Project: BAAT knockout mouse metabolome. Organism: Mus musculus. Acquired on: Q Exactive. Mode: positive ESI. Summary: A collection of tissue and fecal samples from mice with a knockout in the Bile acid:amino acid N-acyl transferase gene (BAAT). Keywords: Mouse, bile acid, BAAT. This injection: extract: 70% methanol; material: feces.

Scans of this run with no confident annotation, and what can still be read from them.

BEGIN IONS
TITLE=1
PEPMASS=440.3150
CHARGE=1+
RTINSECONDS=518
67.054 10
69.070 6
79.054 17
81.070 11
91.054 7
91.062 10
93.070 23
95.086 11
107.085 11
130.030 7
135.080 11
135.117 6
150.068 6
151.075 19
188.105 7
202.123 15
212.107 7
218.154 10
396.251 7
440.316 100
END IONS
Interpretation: Best ion formula, uncertain: C28H42NO3+. Confidence 0.83.
Assigned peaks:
440.316 C28H42NO3+ precursor
218.154 C14H20NO+
212.107 C14H14NO+
202.123 C13H16NO+
151.075 C9H11O2+
150.068 C9H10O2+•
135.117 C10H15+
135.080 C9H11O+
107.085 C8H11+
95.086 C7H11+
93.070 C7H9+
91.054 C7H7+
81.070 C6H9+
79.054 C6H7+
69.070 C5H9+
67.054 C5H7+

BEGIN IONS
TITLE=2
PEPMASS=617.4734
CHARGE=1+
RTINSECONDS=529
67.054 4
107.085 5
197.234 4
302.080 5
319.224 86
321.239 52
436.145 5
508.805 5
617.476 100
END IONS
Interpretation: Best ion formula, uncertain: C36H66NaO6+. Confidence 0.61.
Assigned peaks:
617.476 C36H66NaO6+ precursor
321.239 C18H34NaO3+
319.224 C18H32NaO3+
107.085 C8H11+
67.054 C5H7+

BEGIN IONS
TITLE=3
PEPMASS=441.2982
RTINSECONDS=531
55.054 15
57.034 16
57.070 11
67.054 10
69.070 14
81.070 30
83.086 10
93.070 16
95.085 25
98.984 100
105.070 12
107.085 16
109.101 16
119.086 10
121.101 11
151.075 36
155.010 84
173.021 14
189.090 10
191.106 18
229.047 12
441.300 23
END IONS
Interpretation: Best ion formula, uncertain: C28H41O4+. The call may need more than this one scan. Confidence 0.61.
Assigned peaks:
441.300 C28H41O4+ precursor
191.106 C12H15O2+
151.075 C9H11O2+
121.101 C9H13+
119.086 C9H11+
109.101 C8H13+
107.085 C8H11+
105.070 C8H9+
95.085 C7H11+
93.070 C7H9+
83.086 C6H11+
81.070 C6H9+
69.070 C5H9+
67.054 C5H7+
57.070 C4H9+
57.034 C3H5O+
55.054 C4H7+

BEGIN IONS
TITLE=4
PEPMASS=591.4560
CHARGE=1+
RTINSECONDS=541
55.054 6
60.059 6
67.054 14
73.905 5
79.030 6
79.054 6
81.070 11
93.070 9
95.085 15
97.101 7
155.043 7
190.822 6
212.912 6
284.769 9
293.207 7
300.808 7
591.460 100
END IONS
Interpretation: Likely formula C34H64O6 ([M+Na]+, ion C34H64NaO6+). This ion alone may not settle the call. Confidence 0.70.
Assigned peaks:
591.460 C34H64NaO6+ precursor
293.207 C16H30NaO3+
97.101 C7H13+
95.085 C7H11+
93.070 C7H9+
81.070 C6H9+
79.054 C6H7+
67.054 C5H7+
55.054 C4H7+
